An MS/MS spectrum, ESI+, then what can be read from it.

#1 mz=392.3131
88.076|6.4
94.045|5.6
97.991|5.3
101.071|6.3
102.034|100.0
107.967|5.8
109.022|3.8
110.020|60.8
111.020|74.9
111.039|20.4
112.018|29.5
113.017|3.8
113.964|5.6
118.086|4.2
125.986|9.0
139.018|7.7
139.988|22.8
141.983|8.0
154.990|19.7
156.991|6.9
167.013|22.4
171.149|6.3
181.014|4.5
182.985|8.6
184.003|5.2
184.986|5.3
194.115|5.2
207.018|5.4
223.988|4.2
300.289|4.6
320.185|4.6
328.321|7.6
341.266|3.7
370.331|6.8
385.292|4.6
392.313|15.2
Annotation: By mass alone: 171.149 C9H19N2O+, 102.034 C7H4N+, 101.071 C4H9N2O+, 88.076 C4H10NO+.
